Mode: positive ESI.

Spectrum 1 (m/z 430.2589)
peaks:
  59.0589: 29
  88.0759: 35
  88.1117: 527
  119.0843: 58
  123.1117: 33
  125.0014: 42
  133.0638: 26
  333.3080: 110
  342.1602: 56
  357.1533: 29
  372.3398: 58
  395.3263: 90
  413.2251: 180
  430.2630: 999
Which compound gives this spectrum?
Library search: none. Formula: undetermined. Small ions: 88.1117 C5H14N+, 88.0759 C4H10NO+. It comes off at 60 s.

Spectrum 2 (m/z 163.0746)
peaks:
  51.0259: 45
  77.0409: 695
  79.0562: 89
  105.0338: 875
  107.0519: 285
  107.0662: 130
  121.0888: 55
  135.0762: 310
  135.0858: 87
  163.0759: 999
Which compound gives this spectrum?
Best ion formula, uncertain: C10H11O2+. A better scan would help confirm this. It comes off at 61 s.

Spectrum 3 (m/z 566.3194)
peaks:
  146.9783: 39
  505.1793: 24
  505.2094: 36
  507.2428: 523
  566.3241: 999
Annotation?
Best ion formula, uncertain: C28H50NNaO7P+. A better scan would help confirm this. It comes off at 81 s.

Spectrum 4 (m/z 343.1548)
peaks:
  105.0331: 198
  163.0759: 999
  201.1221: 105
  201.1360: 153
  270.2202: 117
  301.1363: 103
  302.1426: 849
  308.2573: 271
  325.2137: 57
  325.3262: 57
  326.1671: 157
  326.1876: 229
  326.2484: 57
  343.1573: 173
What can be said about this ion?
Likely Di(propylene glycol) dibenzoate, CC(COCC(C)OC(=O)c1ccccc1)OC(=O)c1ccccc1 or a close isomer (C20H22O5, [M+H]+). It comes off at 63 s.

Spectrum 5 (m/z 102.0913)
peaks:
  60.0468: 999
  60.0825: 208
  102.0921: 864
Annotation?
Best ion formula, uncertain: C5H12NO+. It comes off at 77 s.

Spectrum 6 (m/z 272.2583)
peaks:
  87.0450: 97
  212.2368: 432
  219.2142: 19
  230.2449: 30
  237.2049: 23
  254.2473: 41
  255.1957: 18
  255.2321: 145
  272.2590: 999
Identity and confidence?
Ion formula C16H34NO2+; adduct and structure open. A better scan would help confirm this. It comes off at 74 s.
Peaks: m/z 272.2590 C16H34NO2+ precursor; m/z 255.2321 C16H31O2+; m/z 254.2473 C16H32NO+; m/z 212.2368 C14H30N+

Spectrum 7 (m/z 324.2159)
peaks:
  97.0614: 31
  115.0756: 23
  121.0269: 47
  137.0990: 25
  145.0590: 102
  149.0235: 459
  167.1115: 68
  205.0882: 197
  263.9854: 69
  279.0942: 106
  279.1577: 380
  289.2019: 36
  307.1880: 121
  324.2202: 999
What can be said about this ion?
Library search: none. Formula: undetermined. Precursor loses NH3 to 307.1880, C2H7N to 279.1577. It comes off at 75 s.

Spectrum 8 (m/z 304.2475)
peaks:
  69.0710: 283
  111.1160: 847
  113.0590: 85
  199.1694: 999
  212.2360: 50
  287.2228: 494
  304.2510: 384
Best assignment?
Likely 2,2,4-Trimethyl-1,3-pentadienol diisobutyrate, CC(C)C(=O)OCC(C)(C)C(OC(=O)C(C)C)C(C)C (C16H30O4, [M+NH4]+). It comes off at 97 s.
Candidates for C16H30O4 [M+NH4]+, with the chance of each: 2,2,4-Trimethyl-1,3-pentadienol diisobutyrate, CC(C)C(=O)OCC(C)(C)C(OC(=O)C(C)C)C(C)C (88%); other (12%)
Peaks: m/z 304.2510 C16H34NO4+ precursor; m/z 287.2228 C16H31O4+; m/z 212.2360 C14H30N+; m/z 199.1694 C12H23O2+; m/z 113.0590 C6H9O2+; m/z 111.1160 C8H15+

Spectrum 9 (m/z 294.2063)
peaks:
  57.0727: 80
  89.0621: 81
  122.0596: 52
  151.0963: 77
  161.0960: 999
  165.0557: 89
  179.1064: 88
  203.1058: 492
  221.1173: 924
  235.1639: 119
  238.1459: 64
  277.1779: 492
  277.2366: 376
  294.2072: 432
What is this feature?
Best ion formula, uncertain: C17H28NO3+. This ion alone may not settle the call. It comes off at 62 s.
Peaks: m/z 294.2072 C17H28NO3+ precursor; m/z 277.1779 C17H25O3+; m/z 221.1173 C13H17O3+; m/z 179.1064 C11H15O2+; m/z 161.0960 C11H13O+

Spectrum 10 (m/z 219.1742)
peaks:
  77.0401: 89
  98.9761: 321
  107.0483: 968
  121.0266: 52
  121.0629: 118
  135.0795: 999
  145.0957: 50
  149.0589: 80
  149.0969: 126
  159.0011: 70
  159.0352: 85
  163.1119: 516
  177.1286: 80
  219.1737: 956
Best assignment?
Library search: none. Ranked ion formulas (unconfirmed): C15H23O+ 0.67. If C15H23O+: main product ions: 163.1119 C11H15O+, 149.0969 C10H13O+, 135.0795 C9H11O+, 107.0483 C7H7O+. Precursor loses C4H8 to 163.1119. It comes off at 62 s.

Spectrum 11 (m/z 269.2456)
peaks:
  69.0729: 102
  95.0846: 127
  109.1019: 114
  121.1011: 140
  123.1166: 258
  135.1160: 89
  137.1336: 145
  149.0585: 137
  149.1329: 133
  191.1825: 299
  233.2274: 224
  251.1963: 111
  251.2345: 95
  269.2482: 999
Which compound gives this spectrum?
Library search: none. Formula: undetermined. Precursor loses H2O to 251.2345. Small ions: 123.1166 C9H15+, 95.0846 C7H11+. It comes off at 64 s.

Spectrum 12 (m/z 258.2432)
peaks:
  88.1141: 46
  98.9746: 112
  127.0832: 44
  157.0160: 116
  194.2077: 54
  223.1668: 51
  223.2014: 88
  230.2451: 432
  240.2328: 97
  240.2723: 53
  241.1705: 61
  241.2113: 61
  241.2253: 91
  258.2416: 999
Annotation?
Ion C15H32NO2+, likely [M+H]+ of C15H31NO2; structure open. It comes off at 82 s.

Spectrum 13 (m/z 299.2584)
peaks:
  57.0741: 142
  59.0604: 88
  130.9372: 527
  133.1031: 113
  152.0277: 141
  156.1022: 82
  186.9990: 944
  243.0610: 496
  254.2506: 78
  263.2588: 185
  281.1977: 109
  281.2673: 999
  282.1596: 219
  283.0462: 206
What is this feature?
Best ion formula, uncertain: C18H35O3+. It comes off at 82 s.

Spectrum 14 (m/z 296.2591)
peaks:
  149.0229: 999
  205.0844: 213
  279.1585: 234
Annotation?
Best ion formula, uncertain: C18H34NO2+. This ion alone may not settle the call. Some main peaks are unassigned, so the spectrum may be mixed. It comes off at 92 s.

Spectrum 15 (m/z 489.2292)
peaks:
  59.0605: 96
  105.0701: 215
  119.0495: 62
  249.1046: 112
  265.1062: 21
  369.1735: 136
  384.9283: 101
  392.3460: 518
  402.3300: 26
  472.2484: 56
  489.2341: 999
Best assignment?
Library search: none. Formula: undetermined. Small ions: 105.0701 C8H9+, 59.0605 C2H7N2+. It comes off at 86 s.

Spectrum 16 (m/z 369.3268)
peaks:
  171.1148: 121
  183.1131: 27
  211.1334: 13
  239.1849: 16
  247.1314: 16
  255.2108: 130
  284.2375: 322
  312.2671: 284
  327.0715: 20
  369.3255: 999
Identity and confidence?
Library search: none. Ranked ion formulas (unconfirmed): C25H41N2+ 0.53. If C25H41N2+: main product ions: 312.2671 C22H34N+, 284.2375 C20H30N+, 255.2108 C19H27+. It comes off at 80 s.

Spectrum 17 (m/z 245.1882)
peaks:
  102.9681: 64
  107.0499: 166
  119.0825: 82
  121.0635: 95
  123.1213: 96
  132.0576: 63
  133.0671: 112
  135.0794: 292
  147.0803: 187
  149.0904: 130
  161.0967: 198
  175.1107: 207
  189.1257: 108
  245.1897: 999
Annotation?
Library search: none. Formula: undetermined. Precursor loses C4H8 to 189.1257. It comes off at 85 s.

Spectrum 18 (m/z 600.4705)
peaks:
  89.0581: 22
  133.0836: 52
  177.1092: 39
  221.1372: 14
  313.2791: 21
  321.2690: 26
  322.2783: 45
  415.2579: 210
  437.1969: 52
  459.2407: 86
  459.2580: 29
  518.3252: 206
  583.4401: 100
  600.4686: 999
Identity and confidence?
Ion formula C30H66NO10+; adduct and structure open. A better scan would help confirm this. It comes off at 92 s.

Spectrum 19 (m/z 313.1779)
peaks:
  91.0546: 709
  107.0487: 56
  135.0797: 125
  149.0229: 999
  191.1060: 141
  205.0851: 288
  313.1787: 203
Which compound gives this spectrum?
Ion C20H25O3+, likely [M+H]+ of C20H24O3; structure open. It comes off at 67 s.
Peaks: m/z 313.1787 C20H25O3+ precursor; m/z 205.0851 C12H13O3+; m/z 191.1060 C12H15O2+; m/z 149.0229 C8H5O3+; m/z 135.0797 C9H11O+; m/z 107.0487 C7H7O+; m/z 91.0546 C7H7+

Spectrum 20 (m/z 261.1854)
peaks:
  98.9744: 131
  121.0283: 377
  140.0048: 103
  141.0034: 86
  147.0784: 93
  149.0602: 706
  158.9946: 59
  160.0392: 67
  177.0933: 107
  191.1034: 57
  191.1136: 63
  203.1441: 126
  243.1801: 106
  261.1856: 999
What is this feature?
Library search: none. Ranked ion formulas (unconfirmed): C17H25O2+ 0.23. It comes off at 95 s.

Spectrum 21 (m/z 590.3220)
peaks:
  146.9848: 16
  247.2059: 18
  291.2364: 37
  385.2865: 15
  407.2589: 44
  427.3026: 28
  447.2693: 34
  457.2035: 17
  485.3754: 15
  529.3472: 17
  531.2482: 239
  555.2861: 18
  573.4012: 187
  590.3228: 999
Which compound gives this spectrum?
A weak lead: LPC 22:6, C30H50NO7P, [M+Na]+. It comes off at 76 s.

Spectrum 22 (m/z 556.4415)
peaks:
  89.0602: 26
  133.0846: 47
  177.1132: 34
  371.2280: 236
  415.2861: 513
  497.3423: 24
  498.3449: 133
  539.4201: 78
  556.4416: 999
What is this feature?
Best ion formula, uncertain: C28H62NO9+. A better scan would help confirm this. It comes off at 94 s.

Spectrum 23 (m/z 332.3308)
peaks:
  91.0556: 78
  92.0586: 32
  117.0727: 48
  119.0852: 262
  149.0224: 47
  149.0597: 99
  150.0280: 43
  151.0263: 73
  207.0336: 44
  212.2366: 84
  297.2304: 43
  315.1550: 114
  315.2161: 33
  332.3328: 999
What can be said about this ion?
Best ion formula, uncertain: C23H42N+. It comes off at 65 s.

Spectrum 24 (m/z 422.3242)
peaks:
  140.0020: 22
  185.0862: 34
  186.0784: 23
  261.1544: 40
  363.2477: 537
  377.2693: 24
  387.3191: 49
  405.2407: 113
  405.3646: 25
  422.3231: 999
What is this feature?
Ion formula C23H45NNaO4+; adduct and structure open. A better scan would help confirm this. It comes off at 91 s.
Peaks: m/z 422.3231 C23H45NNaO4+ precursor; m/z 363.2477 C20H36NaO4+

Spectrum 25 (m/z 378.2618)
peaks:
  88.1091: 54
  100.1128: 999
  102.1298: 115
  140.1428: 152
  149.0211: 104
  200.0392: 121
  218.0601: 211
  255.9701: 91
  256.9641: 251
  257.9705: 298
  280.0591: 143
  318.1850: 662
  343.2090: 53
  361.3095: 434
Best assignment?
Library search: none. Formula: undetermined. Small ions: 140.1428 C9H18N+, 100.1128 C6H14N+. It comes off at 87 s.

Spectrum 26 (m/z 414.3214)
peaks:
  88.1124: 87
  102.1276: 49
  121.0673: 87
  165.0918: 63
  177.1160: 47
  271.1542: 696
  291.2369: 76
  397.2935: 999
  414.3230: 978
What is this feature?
Ion C23H44NO5+, likely [M+NH4]+ of C23H40O5; structure open. A better scan would help confirm this. It comes off at 93 s.
Candidates for C23H40O5 [M+NH4]+, with the chance of each: CCCCCCC(C)(C)c1ccc(OCCOCCOCCOCCO)cc1 (37%); nonoxynol 4, CCCCCCCCCc1ccc(OCCOCCOCCOCCO)cc1 (9%); other (54%)
Peaks: m/z 414.3230 C23H44NO5+ precursor; m/z 397.2935 C23H41O5+; m/z 271.1542 C14H23O5+

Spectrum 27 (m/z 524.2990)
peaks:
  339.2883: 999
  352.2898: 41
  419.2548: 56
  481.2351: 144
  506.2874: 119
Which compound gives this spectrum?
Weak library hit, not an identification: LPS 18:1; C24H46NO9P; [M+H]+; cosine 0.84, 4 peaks. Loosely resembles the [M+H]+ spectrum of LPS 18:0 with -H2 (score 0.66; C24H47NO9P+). Formula: undetermined. Precursor loses H2O to 506.2874. It comes off at 79 s.

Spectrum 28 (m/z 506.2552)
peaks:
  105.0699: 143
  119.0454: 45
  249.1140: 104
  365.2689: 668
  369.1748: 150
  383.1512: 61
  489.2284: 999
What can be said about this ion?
Best ion formula, uncertain: C30H36NO6+. It comes off at 91 s.
Peaks: m/z 489.2284 C30H33O6+; m/z 249.1140 C17H15NO+•; m/z 105.0699 C8H9+

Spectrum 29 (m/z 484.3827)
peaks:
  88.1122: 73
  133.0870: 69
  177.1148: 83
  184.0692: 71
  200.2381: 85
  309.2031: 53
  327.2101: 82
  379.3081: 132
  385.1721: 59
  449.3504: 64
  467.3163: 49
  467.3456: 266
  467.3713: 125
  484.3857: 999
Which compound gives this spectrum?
Best ion formula, uncertain: C24H54NO8+. A better scan would help confirm this. It comes off at 73 s.

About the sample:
Sample origin: Mus musculus
Study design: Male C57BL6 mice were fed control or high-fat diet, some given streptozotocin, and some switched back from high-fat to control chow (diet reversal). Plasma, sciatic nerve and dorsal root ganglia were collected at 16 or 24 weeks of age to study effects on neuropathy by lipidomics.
Run details: time: 16 weeks of age; treatment: control diet; material: dorsal root ganglia; strain: C57BL/6
Study: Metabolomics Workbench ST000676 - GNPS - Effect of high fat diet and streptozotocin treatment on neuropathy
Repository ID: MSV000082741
